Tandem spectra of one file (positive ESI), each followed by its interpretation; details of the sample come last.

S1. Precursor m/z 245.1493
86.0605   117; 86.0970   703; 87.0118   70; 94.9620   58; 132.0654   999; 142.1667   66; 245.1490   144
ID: Fragments: 132.0654 C5H10NO3+, 86.0970 C5H12N+. [M+H]+ of C11H20N2O4; probably CC(C)CC(N)C(=O)N1CC(O)CC1C(=O)O or a near isomer. Class: Carboxylic acids and derivatives. (p = 0.70). It comes off at 3.5 min.
Chance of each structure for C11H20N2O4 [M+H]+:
- CC(C)CC(N)C(=O)N1CC(O)CC1C(=O)O 70%
- isoleucyl-hydroxyproline, CCC(C)C(N)C(=O)N1CC(O)CC1C(=O)O 13%
- other 17%

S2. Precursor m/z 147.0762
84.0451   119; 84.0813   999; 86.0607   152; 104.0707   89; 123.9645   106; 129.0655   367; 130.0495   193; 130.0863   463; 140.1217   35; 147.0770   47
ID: Likely formula C5H10N2O3 ([M+H]+, ion C5H11N2O3+). It comes off at 2.9 min.

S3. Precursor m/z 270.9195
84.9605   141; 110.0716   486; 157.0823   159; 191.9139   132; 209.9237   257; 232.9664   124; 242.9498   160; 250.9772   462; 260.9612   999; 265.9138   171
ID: Reads as inorganic or metal-containing ion. (p = 0.65). It comes off at 1.6 min.

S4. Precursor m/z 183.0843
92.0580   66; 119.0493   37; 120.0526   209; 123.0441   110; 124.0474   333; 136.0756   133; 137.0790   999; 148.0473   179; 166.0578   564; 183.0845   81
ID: The ion is C9H12NO3+. The selected precursor is its M+1 isotope peak. It comes off at 2.6 min.

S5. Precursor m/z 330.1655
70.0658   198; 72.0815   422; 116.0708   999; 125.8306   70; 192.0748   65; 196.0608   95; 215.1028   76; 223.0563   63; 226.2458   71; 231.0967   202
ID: Fragment formulas: 116.0708 C5H10NO2+, 72.0815 C4H10N+, 70.0658 C4H8N+. Tentatively Val-Asp-Pro, CC(C)C(N)C(=O)NC(CC(=O)O)C(=O)N1CCCC1C(=O)O or a related isomer (C14H23N3O6, [M+H]+). Class: Carboxylic acids and derivatives. (p = 0.52). It comes off at 3.7 min.
Chance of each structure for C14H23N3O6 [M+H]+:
- Val-Asp-Pro, CC(C)C(N)C(=O)NC(CC(=O)O)C(=O)N1CCCC1C(=O)O 44%
- other 56%

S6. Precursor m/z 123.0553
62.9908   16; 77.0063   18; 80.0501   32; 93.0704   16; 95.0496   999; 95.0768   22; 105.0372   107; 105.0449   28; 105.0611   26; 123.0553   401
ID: The ion is C6H7N2O+. It comes off at 2.3 min.

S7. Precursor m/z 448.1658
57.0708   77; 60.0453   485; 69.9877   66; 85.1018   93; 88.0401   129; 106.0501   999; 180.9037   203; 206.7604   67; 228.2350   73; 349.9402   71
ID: Small ions: 106.0501 C3H8NO3+, 85.1018 C6H13+. It comes off at 1.8 min.

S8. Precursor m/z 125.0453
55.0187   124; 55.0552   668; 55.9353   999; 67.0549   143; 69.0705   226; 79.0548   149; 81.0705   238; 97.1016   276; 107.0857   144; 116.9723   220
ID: Unknown. It comes off at 3.3 min.

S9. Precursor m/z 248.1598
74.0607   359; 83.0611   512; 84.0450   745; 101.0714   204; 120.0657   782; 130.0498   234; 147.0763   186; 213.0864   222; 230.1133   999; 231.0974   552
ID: Likely formula C10H21N3O4 ([M+H]+, ion C10H22N3O4+). Class: Carboxylic acids and derivatives. A better scan would help confirm this. (p = 0.91). It comes off at 1.8 min.
Chance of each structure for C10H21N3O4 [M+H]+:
- Lysyl threonine, CC(O)C(NC(=O)C(N)CCCCN)C(=O)O 42%
- Thr-Lys, CC(O)C(N)C(=O)NC(CCCCN)C(=O)O 5%
- other 53%

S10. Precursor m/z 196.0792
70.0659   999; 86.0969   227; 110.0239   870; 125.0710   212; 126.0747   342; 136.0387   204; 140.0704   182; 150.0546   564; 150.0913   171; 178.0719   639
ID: Small ions: 150.0913 C9H12NO+. It comes off at 2.0 min.

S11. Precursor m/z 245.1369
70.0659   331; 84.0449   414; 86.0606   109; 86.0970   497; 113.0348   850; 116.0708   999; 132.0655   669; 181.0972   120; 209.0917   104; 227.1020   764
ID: Small ions: 86.0970 C5H12N+, 86.0606 C4H8NO+, 84.0449 C4H6NO+. Commonly read as 86.0970 (leucine or isoleucine immonium), 84.0449 (glutamate or glutamine fragment), though other structures fit. It comes off at 2.3 min.

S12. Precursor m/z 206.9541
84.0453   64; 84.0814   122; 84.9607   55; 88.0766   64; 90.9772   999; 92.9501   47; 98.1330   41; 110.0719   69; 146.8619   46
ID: Unassigned. It comes off at 1.7 min.

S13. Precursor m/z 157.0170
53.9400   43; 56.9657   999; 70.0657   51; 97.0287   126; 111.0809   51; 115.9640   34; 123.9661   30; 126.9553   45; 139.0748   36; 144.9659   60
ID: No annotation. It comes off at 4.9 min.

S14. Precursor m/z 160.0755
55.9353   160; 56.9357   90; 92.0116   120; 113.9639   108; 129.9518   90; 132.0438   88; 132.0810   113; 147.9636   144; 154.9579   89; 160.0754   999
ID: Likely formula C10H9NO ([M+H]+, ion C10H10NO+). It comes off at 3.8 min.

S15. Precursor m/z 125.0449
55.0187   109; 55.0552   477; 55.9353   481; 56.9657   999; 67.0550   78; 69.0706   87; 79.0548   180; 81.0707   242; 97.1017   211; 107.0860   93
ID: Unknown. It comes off at 3.0 min.

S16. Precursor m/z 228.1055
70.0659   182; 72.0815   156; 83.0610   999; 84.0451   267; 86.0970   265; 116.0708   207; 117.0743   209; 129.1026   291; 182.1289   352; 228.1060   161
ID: Tentatively PyroGlu-Pro, O=C1CCC(C(=O)N2CCCC2C(=O)O)N1 or a related isomer (C10H14N2O4, [M+H]+). Class: Carboxylic acids and derivatives. The selected precursor is its M+1 isotope peak. (p = 0.53). It comes off at 2.3 min.

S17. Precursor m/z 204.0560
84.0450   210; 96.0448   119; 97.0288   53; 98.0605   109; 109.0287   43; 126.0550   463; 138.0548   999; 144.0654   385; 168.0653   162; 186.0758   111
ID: Small ions: 126.0550 C6H8NO2+, 84.0450 C4H6NO+. Commonly read as 84.0450 (glutamate or glutamine fragment), though other structures fit. It comes off at 1.9 min.

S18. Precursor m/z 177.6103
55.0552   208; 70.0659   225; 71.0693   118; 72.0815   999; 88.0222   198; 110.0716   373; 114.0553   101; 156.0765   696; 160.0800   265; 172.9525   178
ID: No annotation. It comes off at 1.9 min.

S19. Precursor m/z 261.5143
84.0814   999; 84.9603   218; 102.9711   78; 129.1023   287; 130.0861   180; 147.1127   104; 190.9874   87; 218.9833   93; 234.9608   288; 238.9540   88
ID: Unknown. It comes off at 1.6 min.

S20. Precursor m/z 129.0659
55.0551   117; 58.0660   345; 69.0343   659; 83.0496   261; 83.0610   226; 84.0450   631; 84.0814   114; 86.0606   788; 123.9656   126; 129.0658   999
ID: Tentatively 5,6-dihydro thymine, CC1CNC(=O)NC1=O (C5H8N2O2, [M+H]+). (p = 0.67). It comes off at 3.4 min.
Chance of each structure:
- 5,6-dihydro thymine, CC1CNC(=O)NC1=O as [M+H]+ 67%
- beta-Ureidoisobutyric acid, CC(CNC(N)=O)C(=O)O as [M+H-H2O]+ 19%
- other 14%

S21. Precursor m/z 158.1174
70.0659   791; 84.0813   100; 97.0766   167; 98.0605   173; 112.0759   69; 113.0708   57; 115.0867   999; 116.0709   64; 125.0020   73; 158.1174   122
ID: Likely formula C8H15NO2 ([M+H]+, ion C8H16NO2+). It comes off at 1.8 min.

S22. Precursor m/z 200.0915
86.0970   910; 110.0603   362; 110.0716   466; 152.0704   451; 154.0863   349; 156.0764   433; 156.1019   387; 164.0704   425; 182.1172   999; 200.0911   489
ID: The ion is C9H14NO4+. (p = 0.99). It comes off at 2.0 min.
Chance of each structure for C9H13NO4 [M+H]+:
- 3-hydroxy-2-(pent-4-ynoylamino)butanoic acid, C#CCCC(=O)NC(C(=O)O)C(C)O 8%
- C#CCCCC(=O)NC(CO)C(=O)O (in silico) 7%
- 1-(2-oxopropanoyl)piperidine-2-carboxylic acid, CC(=O)C(=O)N1CCCCC1C(=O)O 4%
- other 81%

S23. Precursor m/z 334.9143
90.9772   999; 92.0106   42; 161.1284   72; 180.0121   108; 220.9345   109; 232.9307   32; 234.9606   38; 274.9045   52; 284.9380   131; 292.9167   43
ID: Reads as inorganic or metal-containing ion. (p = 0.80). It comes off at 1.7 min.

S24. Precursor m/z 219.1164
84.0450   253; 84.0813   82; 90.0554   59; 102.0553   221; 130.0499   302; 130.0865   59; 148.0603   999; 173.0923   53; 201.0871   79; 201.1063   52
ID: Small ions: 130.0865 C6H12NO2+, 102.0553 C4H8NO2+, 90.0554 C3H8NO2+, 84.0813 C5H10N+, 84.0450 C4H6NO+. Commonly read as 84.0450 (glutamate or glutamine fragment), though other structures fit. It comes off at 1.8 min.

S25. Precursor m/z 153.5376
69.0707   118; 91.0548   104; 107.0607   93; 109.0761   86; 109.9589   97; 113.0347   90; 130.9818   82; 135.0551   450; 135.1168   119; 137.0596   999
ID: Unassigned. It comes off at 2.2 min.

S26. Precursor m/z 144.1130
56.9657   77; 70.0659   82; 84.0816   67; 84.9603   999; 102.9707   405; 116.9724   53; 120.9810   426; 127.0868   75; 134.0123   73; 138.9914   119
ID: Ion formula probably C6H14N3O+. This ion alone may not settle the call. Some main peaks are unassigned, so the spectrum may be mixed. It comes off at 1.6 min.

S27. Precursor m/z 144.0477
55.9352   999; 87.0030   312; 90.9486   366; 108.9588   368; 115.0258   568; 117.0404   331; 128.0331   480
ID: Ion formula probably C6H10NOS+. Some main peaks are unassigned, so the spectrum may be mixed. It comes off at 3.8 min.

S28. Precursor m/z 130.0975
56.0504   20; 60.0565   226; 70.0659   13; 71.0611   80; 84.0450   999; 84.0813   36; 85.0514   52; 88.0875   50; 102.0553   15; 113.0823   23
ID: Fragments: 84.0450 C4H6NO+, 71.0611 C3H7N2+. Likely formula C5H11N3O ([M+H]+, ion C5H12N3O+). (p = 0.88). It comes off at 1.8 min.
Chance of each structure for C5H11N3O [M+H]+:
- 4-guanidinobutanal, N=C(N)NCCCC=O 6%
- N-(diaminomethylidene)butanamide, CCCC(=O)N=C(N)N 6%
- other 88%

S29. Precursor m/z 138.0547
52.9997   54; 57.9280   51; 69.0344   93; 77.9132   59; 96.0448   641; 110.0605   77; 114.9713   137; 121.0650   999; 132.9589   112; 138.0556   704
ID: Main product ions: 96.0448 C5H6NO+, 69.0344 C4H5O+. The ion is C7H8NO2+. It comes off at 4.2 min.

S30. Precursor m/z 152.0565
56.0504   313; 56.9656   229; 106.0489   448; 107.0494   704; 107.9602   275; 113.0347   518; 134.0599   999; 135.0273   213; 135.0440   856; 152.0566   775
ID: The ion is C5H6N5O+. A better scan would help confirm this. It comes off at 2.2 min.

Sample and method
Instrument: Q Exactive
Study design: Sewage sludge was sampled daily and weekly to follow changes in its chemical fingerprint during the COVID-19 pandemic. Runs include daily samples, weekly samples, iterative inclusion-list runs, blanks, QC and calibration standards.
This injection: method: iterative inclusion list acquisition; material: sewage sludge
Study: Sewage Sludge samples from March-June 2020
